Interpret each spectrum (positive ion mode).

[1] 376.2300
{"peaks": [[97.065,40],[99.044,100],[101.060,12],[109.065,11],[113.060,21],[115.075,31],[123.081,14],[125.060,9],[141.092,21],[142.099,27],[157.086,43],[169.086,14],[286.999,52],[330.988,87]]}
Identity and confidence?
Small ions: 157.086 C8H13O3+, 141.092 C8H13O2+, 125.060 C7H9O2+, 123.081 C8H11O+, 115.075 C6H11O2+, 113.060 C6H9O2+, 109.065 C7H9O+. No confident formula. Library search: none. Elutes at 127 s.

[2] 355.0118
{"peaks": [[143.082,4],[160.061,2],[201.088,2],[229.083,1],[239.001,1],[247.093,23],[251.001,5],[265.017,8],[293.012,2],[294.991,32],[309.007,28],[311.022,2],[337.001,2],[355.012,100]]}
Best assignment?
Losses from the precursor: CH2O2 to 309.007, C2H4O2 to 294.991. Small ions: 143.082 C6H11N2O2+. No confident formula. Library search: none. Elutes at 128 s.

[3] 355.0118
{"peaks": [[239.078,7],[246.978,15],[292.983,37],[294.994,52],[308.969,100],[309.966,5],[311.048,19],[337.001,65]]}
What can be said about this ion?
Losses from the precursor: H2O to 337.001, C2H6O to 308.969. No confident formula. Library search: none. Elutes at 129 s.

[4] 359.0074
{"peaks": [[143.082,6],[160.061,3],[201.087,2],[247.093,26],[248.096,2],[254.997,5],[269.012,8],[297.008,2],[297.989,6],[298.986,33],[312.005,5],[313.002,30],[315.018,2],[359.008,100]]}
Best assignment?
Losses from the precursor: CH2O2 to 313.002, C2H4O2 to 298.986. Small ions: 143.082 C6H11N2O2+. No confident formula. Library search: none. Elutes at 129 s.

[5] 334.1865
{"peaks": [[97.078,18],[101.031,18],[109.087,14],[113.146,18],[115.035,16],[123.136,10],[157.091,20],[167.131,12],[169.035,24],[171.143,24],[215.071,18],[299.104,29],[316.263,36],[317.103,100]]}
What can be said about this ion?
Best ion formula, uncertain: C15H28NO7+. A better scan would help confirm this. Much of the strong signal is not assigned to this ion. Elutes at 136 s.

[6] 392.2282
{"peaks": [[97.065,93,"C6H9O+"],[99.044,88,"C5H7O2+"],[101.059,52,"C5H9O2+"],[109.065,25,"C7H9O+"],[111.080,26,"C7H11O+"],[113.060,100,"C6H9O2+"],[115.075,57,"C6H11O2+"],[123.081,43,"C8H11O+"],[127.076,43,"C7H11O2+"],[131.071,41,"C6H11O3+"],[146.117,30],[149.023,28,"C8H5O3+"],[157.087,26,"C8H13O3+"],[320.241,31]]}
Identity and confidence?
Best ion formula, uncertain: C18H34NO8+. Elutes at 141 s.

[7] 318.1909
{"peaks": [[97.065,33,"C6H9O+"],[99.044,100,"C5H7O2+"],[101.060,10,"C5H9O2+"],[109.064,6,"C7H9O+"],[111.044,6,"C6H7O2+"],[115.075,28,"C6H11O2+"],[157.086,42,"C8H13O3+"],[169.087,6,"C9H13O3+"],[271.050,7],[274.202,6,"C14H28NO4+"],[289.062,36],[290.065,17],[299.047,9],[318.187,8]]}
Best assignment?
Likely formula C15H24O6 ([M+NH4]+, ion C15H28NO6+). A better scan would help confirm this. Elutes at 142 s.

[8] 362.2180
{"peaks": [[95.086,15,"C7H11+"],[97.065,84,"C6H9O+"],[99.044,100,"C5H7O2+"],[101.060,48,"C5H9O2+"],[111.044,11,"C6H7O2+"],[111.080,26,"C7H11O+"],[113.060,68,"C6H9O2+"],[115.075,44,"C6H11O2+"],[121.101,12,"C9H13+"],[123.080,38,"C8H11O+"],[131.070,20,"C6H11O3+"],[157.086,28,"C8H13O3+"],[298.127,13],[330.154,17]]}
What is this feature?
Likely formula C17H28O7 ([M+NH4]+, ion C17H32NO7+). Elutes at 144 s.

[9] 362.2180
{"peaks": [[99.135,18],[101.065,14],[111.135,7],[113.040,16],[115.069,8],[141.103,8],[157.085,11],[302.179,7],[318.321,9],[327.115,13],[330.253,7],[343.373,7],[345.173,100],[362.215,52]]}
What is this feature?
Composition C17H32NO7+; not identified further. A better scan would help confirm this. Much of the strong signal is not assigned to this ion. Elutes at 145 s.

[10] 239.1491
{"peaks": [[111.044,5,"C6H7O2+"],[123.081,7,"C8H11O+"],[133.086,100,"C6H13O3+"],[151.097,9,"C6H15O4+"],[151.112,5],[177.112,13,"C8H17O4+"],[179.107,8],[181.086,11],[193.123,9],[195.123,8,"C8H19O5+"],[221.118,12],[239.149,23,"C10H23O6+ (precursor)"]]}
Identity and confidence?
Likely pentaethylene glycol, OCCOCCOCCOCCOCCO (C10H22O6, [M+H]+). Elutes at 147 s.
Candidates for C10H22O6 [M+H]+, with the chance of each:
pentaethylene glycol, OCCOCCOCCOCCOCCO (88%)
other (12%)

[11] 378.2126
{"peaks": [[97.065,48,"C6H9O+"],[99.044,100,"C5H7O2+"],[101.059,33,"C5H9O2+"],[113.059,25,"C6H9O2+"],[115.076,37,"C6H11O2+"],[123.080,19,"C8H11O+"],[138.044,77],[140.900,16],[141.091,30,"C8H13O2+"],[142.100,31],[159.900,17],[204.912,17],[315.248,22],[360.258,17]]}
What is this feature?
Best ion formula, uncertain: C17H32NO8+. This ion alone may not settle the call. Elutes at 150 s.

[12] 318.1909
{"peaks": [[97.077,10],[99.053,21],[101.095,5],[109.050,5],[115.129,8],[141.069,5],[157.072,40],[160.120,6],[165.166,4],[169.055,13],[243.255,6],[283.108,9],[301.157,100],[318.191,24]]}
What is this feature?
Composition C15H28NO6+; not identified further. A better scan would help confirm this. Much of the strong signal is not assigned to this ion. Elutes at 152 s.

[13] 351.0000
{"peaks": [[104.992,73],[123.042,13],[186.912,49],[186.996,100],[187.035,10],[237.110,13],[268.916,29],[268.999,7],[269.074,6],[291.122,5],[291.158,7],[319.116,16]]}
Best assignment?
Probably not a sample metabolite as such: salt cluster ion, C8H12O8Na5+. A better scan would help confirm this. Elutes at 157 s.

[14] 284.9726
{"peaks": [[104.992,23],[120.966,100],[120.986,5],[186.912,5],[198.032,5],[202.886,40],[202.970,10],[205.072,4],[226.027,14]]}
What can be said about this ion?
Likely inorganic or metal-containing ion. Elutes at 158 s.

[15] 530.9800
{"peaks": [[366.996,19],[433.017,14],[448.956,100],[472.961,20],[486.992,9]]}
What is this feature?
Likely inorganic or metal-containing ion. A better scan would help confirm this. Elutes at 161 s.

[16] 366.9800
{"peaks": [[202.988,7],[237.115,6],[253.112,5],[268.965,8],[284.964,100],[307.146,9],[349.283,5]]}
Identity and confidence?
Formula candidates: C12H7N4O6S2+ (score 0.10, explains 47%). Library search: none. Elutes at 162 s.

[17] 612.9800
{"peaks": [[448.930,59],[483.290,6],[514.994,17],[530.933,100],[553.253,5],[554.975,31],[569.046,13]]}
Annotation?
Likely inorganic or metal-containing ion. A better scan would help confirm this. Elutes at 163 s.

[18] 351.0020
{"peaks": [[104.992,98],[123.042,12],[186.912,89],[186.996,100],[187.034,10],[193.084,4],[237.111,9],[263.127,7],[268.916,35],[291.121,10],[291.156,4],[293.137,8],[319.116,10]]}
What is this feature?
Probably not a sample metabolite as such: salt cluster ion, C8H12O8Na5+. A better scan would help confirm this. Elutes at 165 s.

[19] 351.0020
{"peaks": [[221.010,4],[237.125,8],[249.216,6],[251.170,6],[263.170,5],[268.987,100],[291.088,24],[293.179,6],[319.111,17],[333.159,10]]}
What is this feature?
Probably not a sample metabolite as such: salt cluster ion, C8H12O8Na5+. A better scan would help confirm this. Elutes at 166 s.

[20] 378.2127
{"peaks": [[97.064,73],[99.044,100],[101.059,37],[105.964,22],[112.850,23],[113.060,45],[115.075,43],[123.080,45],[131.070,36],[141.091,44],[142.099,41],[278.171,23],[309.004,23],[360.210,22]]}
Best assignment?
Small ions: 113.060 C6H9O2+. Formula candidates: C17H32NO8+ (score 0.29, explains 64%); C18H36NO3S2+ (score 0.08, explains 64%). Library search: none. Elutes at 173 s.

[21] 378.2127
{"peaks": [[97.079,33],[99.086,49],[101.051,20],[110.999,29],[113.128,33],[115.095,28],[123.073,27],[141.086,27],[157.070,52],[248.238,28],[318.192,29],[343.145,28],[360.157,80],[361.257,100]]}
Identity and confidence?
Losses from the precursor: C2H4O2 to 318.192. No confident formula. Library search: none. Elutes at 173 s.

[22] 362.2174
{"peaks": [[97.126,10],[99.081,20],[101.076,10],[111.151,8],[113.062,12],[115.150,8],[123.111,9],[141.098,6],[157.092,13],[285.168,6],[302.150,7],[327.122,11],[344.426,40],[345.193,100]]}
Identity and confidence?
Composition C17H32NO7+; not identified further. A better scan would help confirm this. Elutes at 178 s.

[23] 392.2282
{"peaks": [[97.065,29,"C6H9O+"],[99.044,46,"C5H7O2+"],[101.059,13,"C5H9O2+"],[111.044,7,"C6H7O2+"],[111.080,9,"C7H11O+"],[113.059,25,"C6H9O2+"],[115.075,21,"C6H11O2+"],[123.080,14,"C8H11O+"],[127.075,9,"C7H11O2+"],[131.070,8,"C6H11O3+"],[137.097,5],[157.086,11,"C8H13O3+"],[203.044,60,"C8H5N5O2+•"],[204.047,100]]}
What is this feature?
Best ion formula, uncertain: C19H30N5O4+. A better scan would help confirm this. Elutes at 178 s.

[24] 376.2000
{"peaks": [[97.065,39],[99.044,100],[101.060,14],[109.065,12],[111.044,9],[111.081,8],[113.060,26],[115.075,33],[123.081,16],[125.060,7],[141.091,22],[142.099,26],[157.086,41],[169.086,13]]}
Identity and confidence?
Small ions: 157.086 C8H13O3+, 141.091 C8H13O2+, 125.060 C7H9O2+, 123.081 C8H11O+, 111.081 C7H11O+, 109.065 C7H9O+. No confident formula. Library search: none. Elutes at 179 s.

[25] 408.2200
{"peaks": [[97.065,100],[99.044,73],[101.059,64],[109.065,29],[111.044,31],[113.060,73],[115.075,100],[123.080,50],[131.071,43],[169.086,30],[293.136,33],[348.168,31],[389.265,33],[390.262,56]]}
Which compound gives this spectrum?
Small ions: 131.071 C6H11O3+, 111.044 C6H7O2+, 109.065 C7H9O+. Formula candidates: C22H34NO4S+ (score 0.49, explains 67%). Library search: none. Elutes at 179 s.

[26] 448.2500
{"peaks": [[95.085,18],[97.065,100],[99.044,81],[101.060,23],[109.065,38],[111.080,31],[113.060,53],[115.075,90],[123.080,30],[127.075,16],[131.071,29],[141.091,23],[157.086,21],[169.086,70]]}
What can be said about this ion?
Small ions: 157.086 C8H13O3+, 141.091 C8H13O2+, 131.071 C6H11O3+, 109.065 C7H9O+, 101.060 C5H9O2+, 95.085 C7H11+. Formula candidates: C25H38NO4S+ (score 0.16, explains 97%); C28H34NO4+ (score 0.12, explains 97%). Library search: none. Elutes at 183 s.

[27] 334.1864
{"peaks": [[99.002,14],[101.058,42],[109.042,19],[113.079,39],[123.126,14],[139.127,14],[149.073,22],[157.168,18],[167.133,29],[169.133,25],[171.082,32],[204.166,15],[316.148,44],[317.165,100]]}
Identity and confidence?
Composition C15H28NO7+; not identified further. A better scan would help confirm this. Much of the strong signal is not assigned to this ion. Elutes at 185 s.

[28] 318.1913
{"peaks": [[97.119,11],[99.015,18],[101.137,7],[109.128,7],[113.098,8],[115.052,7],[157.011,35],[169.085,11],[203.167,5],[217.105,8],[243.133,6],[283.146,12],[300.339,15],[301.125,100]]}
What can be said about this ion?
Composition C15H28NO6+; not identified further. A better scan would help confirm this. Much of the strong signal is not assigned to this ion. Elutes at 187 s.

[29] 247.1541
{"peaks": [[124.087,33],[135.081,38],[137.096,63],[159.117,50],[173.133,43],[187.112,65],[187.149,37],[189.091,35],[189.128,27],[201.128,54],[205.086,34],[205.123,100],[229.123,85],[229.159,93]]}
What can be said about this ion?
Best ion formula, uncertain: C12H23O5+. The call may need more than this one scan. Elutes at 187 s.

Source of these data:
Species: Homo sapiens
Instrument: LTQ Velos ETD
Method: LC-MS/MS lipidomics, positive mode
Material: blood plasma
Dataset: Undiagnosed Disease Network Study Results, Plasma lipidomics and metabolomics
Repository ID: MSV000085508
